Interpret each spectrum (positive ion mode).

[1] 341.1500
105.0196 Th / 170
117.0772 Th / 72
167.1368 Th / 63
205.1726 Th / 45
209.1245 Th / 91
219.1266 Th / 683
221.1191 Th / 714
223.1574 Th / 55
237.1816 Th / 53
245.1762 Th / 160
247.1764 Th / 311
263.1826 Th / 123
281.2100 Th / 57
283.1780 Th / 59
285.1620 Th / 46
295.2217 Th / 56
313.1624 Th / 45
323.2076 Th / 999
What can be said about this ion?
Tentative composition C24H21O2+. This scan alone may not settle the call. Much of the strong signal is not assigned to this ion. Observed at 811 s.

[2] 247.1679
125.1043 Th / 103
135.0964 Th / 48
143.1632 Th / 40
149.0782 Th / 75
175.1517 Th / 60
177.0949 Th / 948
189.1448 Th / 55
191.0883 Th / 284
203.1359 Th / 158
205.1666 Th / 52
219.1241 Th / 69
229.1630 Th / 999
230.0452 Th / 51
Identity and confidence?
Ion formula C16H23O2+; adduct and structure open. This scan alone may not settle the call. Much of the strong signal is not assigned to this ion. Observed at 814 s.

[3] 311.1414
91.0537 Th / 135 = C7H7+
105.0329 Th / 151 = C7H5O+
107.0486 Th / 47 = C7H7O+
117.0691 Th / 39 = C9H9+
133.0639 Th / 30 = C9H9O+
149.0586 Th / 30
149.0951 Th / 38
161.0950 Th / 24 = C11H13O+
189.0898 Th / 89
191.0842 Th / 20 = C15H11+
205.0999 Th / 45 = C16H13+
207.0790 Th / 45 = C15H11O+
215.0842 Th / 209 = C17H11+
233.0946 Th / 82 = C17H13O+
282.1230 Th / 82
283.1289 Th / 21
293.1313 Th / 64 = C23H17+
311.1409 Th / 999 = precursor
What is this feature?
Ion C23H19O+, likely [M+H]+ of C23H18O; structure open. Observed at 818 s.

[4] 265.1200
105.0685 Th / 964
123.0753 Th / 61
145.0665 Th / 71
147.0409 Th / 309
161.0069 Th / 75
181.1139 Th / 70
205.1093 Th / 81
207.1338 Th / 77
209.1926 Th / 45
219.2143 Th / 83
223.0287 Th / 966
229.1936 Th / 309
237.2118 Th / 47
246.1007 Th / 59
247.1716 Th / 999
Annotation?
Ion formula C18H17O2+; adduct and structure open. This scan alone may not settle the call. Much of the strong signal is not assigned to this ion. Observed at 819 s.

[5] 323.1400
91.0537 Th / 106 = C7H7+
105.0329 Th / 170 = C7H5O+
105.0692 Th / 35 = C8H9+
117.0692 Th / 30 = C9H9+
119.0849 Th / 32 = C9H11+
167.0481 Th / 48 = C12H7O+
167.0844 Th / 33 = C13H11+
205.0996 Th / 36 = C16H13+
217.0632 Th / 68 = C16H9O+
217.0999 Th / 111 = C17H13+
219.0789 Th / 122 = C16H11O+
219.1158 Th / 47 = C17H15+
245.0947 Th / 300 = C18H13O+
245.1314 Th / 44
295.1100 Th / 450 = C22H15O+
295.1460 Th / 46 = C23H19+
305.1307 Th / 179 = C24H17+
323.1411 Th / 999 = precursor
What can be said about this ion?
Tentative composition C24H19O+. Observed at 822 s.

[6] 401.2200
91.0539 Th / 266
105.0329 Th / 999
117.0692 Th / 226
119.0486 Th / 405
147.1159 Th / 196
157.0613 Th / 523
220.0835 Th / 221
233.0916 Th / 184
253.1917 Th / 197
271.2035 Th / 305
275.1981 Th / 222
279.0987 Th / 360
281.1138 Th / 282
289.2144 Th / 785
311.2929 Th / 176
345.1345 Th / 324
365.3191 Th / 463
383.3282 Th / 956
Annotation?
By mass alone: 147.1159 C11H15+, 117.0692 C9H9+, 91.0539 C7H7+. Possible markers: 91.0539 (benzyl or tropylium). Observed at 827 s.

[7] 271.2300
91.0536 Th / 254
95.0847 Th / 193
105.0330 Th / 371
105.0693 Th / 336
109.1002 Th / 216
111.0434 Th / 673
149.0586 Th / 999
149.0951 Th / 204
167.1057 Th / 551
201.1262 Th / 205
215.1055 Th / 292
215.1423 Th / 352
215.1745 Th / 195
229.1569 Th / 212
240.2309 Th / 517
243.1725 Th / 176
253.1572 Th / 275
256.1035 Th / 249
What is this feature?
No annotation. Observed at 829 s.

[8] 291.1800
105.0330 Th / 84 = C7H5O+
109.1005 Th / 161 = C8H13+
117.0691 Th / 53 = C9H9+
123.1161 Th / 214 = C9H15+
127.1109 Th / 312 = C8H15O+
135.0796 Th / 56 = C9H11O+
141.1264 Th / 471 = C9H17O+
149.0587 Th / 77 = C9H9O2+
151.1472 Th / 51 = C11H19+
165.0900 Th / 328
169.1212 Th / 999 = C10H17O2+
171.1156 Th / 64 = C13H15+
177.0897 Th / 44 = C11H13O2+
191.1056 Th / 309 = C12H15O2+
249.1833 Th / 441
273.1306 Th / 48
273.1824 Th / 149
273.2197 Th / 55
Identity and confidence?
Tentative composition C14H27O6+. The call may need more than this one scan. Observed at 830 s.
Structure candidates for C14H26O6 [M+H]+, most likely first: AA-BD2 linear, O=C(CCCCC(=O)OCCCCO)OCCCCO, p=7% | bis(3-hydroxybutyl) hexanedioate, CC(O)CCOC(=O)CCCCC(=O)OCCC(C)O, p=4% | not listed, p=89%

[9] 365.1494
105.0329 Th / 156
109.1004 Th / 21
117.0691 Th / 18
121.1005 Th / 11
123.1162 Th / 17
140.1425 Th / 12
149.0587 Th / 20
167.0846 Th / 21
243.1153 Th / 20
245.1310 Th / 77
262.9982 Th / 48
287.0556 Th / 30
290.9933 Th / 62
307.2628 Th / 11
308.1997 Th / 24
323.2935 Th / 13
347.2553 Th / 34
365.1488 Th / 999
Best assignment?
By mass alone: 140.1425 C9H18N+, 123.1162 C9H15+, 121.1005 C9H13+, 117.0691 C9H9+, 109.1004 C8H13+. Observed at 833 s.

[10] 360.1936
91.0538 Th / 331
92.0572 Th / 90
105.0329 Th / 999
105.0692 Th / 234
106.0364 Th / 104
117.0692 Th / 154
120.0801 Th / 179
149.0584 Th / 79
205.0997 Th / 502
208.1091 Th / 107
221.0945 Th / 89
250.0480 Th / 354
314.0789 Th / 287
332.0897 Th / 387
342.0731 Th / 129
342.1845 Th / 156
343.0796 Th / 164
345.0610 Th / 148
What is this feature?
Mass differences fit H2O to 342.1845. By mass alone: 120.0801 C8H10N+, 117.0692 C9H9+, 105.0692 C8H9+, 91.0538 C7H7+. Possible markers: 120.0801 (phenylalanine immonium), 91.0538 (benzyl or tropylium). Observed at 836 s.

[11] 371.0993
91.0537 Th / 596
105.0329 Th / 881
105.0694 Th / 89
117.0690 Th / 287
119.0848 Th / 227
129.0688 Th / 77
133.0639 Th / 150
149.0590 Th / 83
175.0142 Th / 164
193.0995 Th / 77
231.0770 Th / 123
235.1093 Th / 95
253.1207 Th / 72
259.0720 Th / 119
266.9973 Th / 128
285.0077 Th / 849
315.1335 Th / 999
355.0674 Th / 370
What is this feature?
By mass alone: 129.0688 C10H9+, 119.0848 C9H11+, 117.0690 C9H9+, 105.0694 C8H9+, 91.0537 C7H7+. Possible markers: 91.0537 (benzyl or tropylium). Observed at 839 s.

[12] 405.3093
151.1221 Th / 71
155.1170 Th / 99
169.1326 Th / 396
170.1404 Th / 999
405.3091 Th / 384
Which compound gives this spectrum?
Formula candidates: C24H41N2O3+, score 0.61. If right, neutral C24H40N2O3, [M+H]+. Under C24H41N2O3+: assigned ions: 169.1326 C9H17N2O+, 155.1170 C8H15N2O+, 151.1221 C9H15N2+. Observed at 848 s.

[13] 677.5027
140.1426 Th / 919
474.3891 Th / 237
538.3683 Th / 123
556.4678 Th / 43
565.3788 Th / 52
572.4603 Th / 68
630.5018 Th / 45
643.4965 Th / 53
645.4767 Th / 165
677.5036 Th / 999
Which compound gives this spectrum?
Mass differences fit CH4O to 645.4767. By mass alone: 140.1426 C9H18N+. Observed at 849 s.

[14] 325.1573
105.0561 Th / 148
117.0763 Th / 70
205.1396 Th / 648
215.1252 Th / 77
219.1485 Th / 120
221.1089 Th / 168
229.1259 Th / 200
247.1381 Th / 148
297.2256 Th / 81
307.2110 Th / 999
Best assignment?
Ion formula C24H21O+; adduct and structure open. This scan alone may not settle the call. Much of the strong signal is not assigned to this ion. Observed at 852 s.

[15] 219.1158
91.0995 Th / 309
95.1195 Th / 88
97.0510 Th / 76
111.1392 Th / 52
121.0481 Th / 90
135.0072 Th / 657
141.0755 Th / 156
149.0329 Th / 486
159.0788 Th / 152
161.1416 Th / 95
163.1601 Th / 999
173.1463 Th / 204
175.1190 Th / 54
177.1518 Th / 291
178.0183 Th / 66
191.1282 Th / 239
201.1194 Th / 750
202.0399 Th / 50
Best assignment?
Tentative composition C17H15+. This ion alone may not settle the call. Much of the strong signal is not assigned to this ion. Observed at 853 s.

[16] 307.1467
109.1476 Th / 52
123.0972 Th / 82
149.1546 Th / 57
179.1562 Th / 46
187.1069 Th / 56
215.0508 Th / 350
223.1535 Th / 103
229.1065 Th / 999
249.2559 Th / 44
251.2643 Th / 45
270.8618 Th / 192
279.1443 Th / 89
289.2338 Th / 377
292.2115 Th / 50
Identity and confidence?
Tentative composition C24H19+. This scan alone may not settle the call. Much of the strong signal is not assigned to this ion. Observed at 855 s.

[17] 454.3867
95.0850 Th / 73 = C7H11+
109.1006 Th / 91 = C8H13+
111.1164 Th / 59 = C8H15+
123.1161 Th / 65 = C9H15+
137.1314 Th / 46 = C10H17+
179.1785 Th / 70 = C13H23+
205.1939 Th / 49 = C15H25+
235.1677 Th / 53 = C15H23O2+
247.1679 Th / 45 = C16H23O2+
257.1879 Th / 72
271.2042 Th / 104
273.2201 Th / 61
275.1990 Th / 104
283.2407 Th / 52
289.2144 Th / 437
365.3184 Th / 333 = C27H41+
383.3285 Th / 505 = C27H43O+
401.3390 Th / 999 = C27H45O2+
Which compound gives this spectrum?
Tentative composition C27H52NO4+. Observed at 858 s.

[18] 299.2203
99.0913 Th / 309
100.0753 Th / 164
101.0593 Th / 178 = C5H9O2+
105.0330 Th / 130 = C7H5O+
107.0486 Th / 56 = C7H7O+
111.0436 Th / 509 = C6H7O2+
117.1016 Th / 140
129.0539 Th / 256 = C6H9O3+
135.0797 Th / 270 = C9H11O+
169.0850 Th / 177 = C9H13O3+
187.0955 Th / 135 = C9H15O4+
193.1003 Th / 31
215.1419 Th / 134 = C15H19O+
221.0948 Th / 42
240.2308 Th / 168
271.2730 Th / 145
281.1312 Th / 70
299.2205 Th / 999 = precursor
What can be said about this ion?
Tentative composition C17H31O4+. Observed at 863 s.

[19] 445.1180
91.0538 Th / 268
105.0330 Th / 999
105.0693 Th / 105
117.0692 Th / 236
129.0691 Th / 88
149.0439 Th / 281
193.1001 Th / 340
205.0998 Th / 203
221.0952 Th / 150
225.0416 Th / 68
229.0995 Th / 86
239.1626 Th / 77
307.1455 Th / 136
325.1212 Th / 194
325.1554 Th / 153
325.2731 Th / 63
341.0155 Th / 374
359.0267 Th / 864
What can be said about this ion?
By mass alone: 129.0691 C10H9+, 117.0692 C9H9+, 105.0693 C8H9+, 91.0538 C7H7+. Possible markers: 91.0538 (benzyl or tropylium). Observed at 866 s.

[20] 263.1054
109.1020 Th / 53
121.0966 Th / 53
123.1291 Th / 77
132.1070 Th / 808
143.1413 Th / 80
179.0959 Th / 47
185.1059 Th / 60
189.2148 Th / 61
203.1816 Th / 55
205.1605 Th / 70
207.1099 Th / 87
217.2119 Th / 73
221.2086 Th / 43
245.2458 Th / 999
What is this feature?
Tentative composition C18H15O2+. This scan alone may not settle the call. Much of the strong signal is not assigned to this ion. Observed at 869 s.

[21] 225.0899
105.0330 Th / 999 = C7H5O+
147.0434 Th / 104 = C9H7O2+
225.0899 Th / 480 = precursor
What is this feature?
Tentatively Dibenzoylmethane, O=C(CC(=O)c1ccccc1)c1ccccc1 or a related isomer (C15H12O2, [M+H]+). Observed at 871 s.
Structure candidates for C15H12O2 [M+H]+, most likely first: Dibenzoylmethane, O=C(CC(=O)c1ccccc1)c1ccccc1, p=43% | not listed, p=57%

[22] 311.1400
91.0538 Th / 103 = C7H7+
105.0330 Th / 214 = C7H5O+
105.0693 Th / 14 = C8H9+
107.0486 Th / 37 = C7H7O+
123.1162 Th / 15
167.0846 Th / 17 = C13H11+
205.0999 Th / 31 = C16H13+
207.0790 Th / 22 = C15H11O+
215.0841 Th / 24 = C17H11+
220.0869 Th / 20
233.0946 Th / 48 = C17H13O+
283.1673 Th / 14
293.1311 Th / 33 = C23H17+
293.2452 Th / 15
311.1411 Th / 999 = precursor
What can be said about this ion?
Ion C23H19O+, likely [M+H]+ of C23H18O; structure open. Observed at 876 s.

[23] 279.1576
95.0851 Th / 261 = C7H11+
105.0330 Th / 248 = C7H5O+
107.0850 Th / 62 = C8H11+
109.1006 Th / 235 = C8H13+
121.1005 Th / 105 = C9H13+
123.1162 Th / 181 = C9H15+
133.1008 Th / 68 = C10H13+
135.1159 Th / 97 = C10H15+
137.0953 Th / 68 = C9H13O+
137.1317 Th / 73 = C10H17+
147.1161 Th / 87 = C11H15+
149.0226 Th / 999 = C8H5O3+
149.1320 Th / 76 = C11H17+
159.0794 Th / 96 = C11H11O+
161.0589 Th / 79 = C10H9O2+
163.1473 Th / 50 = C12H19+
243.2098 Th / 95
261.2198 Th / 219
What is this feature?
Ion C16H23O4+, likely [M+H]+ of C16H22O4; structure open. Observed at 881 s.
Structure candidates for C16H22O4 [M+H]+, most likely first: Dibutyl phthalate, CCCCOC(=O)c1ccccc1C(=O)OCCCC, p=17% | Diisobutyl phthalate, CC(C)COC(=O)c1ccccc1C(=O)OCC(C)C, p=4% | not listed, p=79%

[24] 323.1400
91.0538 Th / 76 = C7H7+
105.0330 Th / 126 = C7H5O+
117.0692 Th / 47 = C9H9+
167.0482 Th / 47 = C12H7O+
167.0845 Th / 48 = C13H11+
193.0999 Th / 35 = C15H13+
205.0998 Th / 35 = C16H13+
217.0636 Th / 60 = C16H9O+
217.0999 Th / 114 = C17H13+
219.0789 Th / 53 = C16H11O+
219.1156 Th / 62 = C17H15+
231.0790 Th / 30 = C17H11O+
245.0948 Th / 288 = C18H13O+
245.1312 Th / 56
295.1101 Th / 400 = C22H15O+
295.1461 Th / 39 = C23H19+
305.1307 Th / 181 = C24H17+
323.1414 Th / 999 = precursor
What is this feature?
Tentative composition C24H19O+. Observed at 890 s.

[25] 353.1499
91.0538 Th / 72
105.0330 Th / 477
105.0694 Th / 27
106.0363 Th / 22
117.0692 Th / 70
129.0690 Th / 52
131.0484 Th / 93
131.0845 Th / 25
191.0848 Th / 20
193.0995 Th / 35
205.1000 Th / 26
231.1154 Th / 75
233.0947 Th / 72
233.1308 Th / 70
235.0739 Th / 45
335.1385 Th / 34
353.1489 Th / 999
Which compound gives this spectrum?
Formula candidates: C17H25N2O4S+, score 0.52; C25H21O2+, score 0.44. If right, neutral C17H24N2O4S, [M+H]+. Under C17H25N2O4S+: main product ions: 335.1385 C17H23N2O3S+, 235.0739 C8H15N2O4S+, 233.1308 C10H21N2O2S+, 233.0947 C9H17N2O3S+, 231.1154 C10H19N2O2S+, 131.0845 C10H11+, 131.0484 C9H7O+, 129.0690 C10H9+, 117.0692 C9H9+, 105.0694 C8H9+, 105.0330 C7H5O+, 91.0538 C7H7+. Observed at 901 s.

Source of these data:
Sample origin: Homo sapiens
Instrument: LTQ Orbitrap Velos
Study design: Lipidomics of primary human airway epithelial cells infected with recombinant icMERS-CoV or mock-treated, sampled over a 0 to 48 h time course. The design compares infected with time-matched mock cells to define the host lipid response.
This injection: treatment: icMERS-CoV infection; time: 48 h; method: lipidomics, positive mode, LC-MS/MS, LTQ Orbitrap Velos; material: primary human airway epithelial cells; extract: MPLEx chloroform/methanol, lipid phase
Data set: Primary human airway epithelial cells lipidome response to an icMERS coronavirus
